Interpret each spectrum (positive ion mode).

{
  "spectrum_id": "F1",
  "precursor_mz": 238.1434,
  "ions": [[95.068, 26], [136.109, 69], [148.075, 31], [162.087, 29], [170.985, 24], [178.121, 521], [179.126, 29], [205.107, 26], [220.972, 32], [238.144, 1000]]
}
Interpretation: Mass differences fit C2H4O2 to 178.121. C13H20NO3+; most likely C13H19NO3 as [M+H]+. No structure assigned. This scan alone may not settle the call. It comes off at 4.7 min.

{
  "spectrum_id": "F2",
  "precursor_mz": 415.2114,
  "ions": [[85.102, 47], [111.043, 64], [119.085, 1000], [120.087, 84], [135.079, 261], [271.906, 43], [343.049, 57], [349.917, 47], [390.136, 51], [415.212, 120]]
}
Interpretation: C24H31O6+; most likely C24H30O6 as [M+H]+. No structure assigned. It comes off at 6.1 min.

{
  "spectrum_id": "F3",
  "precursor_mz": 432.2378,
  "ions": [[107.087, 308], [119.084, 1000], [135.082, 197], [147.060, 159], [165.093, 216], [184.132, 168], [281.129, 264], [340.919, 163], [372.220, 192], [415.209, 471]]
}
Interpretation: Mass differences fit NH3 to 415.209. Ion formula probably C24H34NO6+. It comes off at 6.1 min.

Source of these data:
Sample origin: Homo sapiens
MS platform: maXis
This injection: blank or medium control
Study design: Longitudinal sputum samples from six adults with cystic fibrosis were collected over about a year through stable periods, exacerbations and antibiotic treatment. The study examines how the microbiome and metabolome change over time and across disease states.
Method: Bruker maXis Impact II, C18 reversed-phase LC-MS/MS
Extract: ethyl acetate and methanol
Material: sputum
Clinical group: cystic fibrosis
Title: Longitudinal CF Sputum Samples
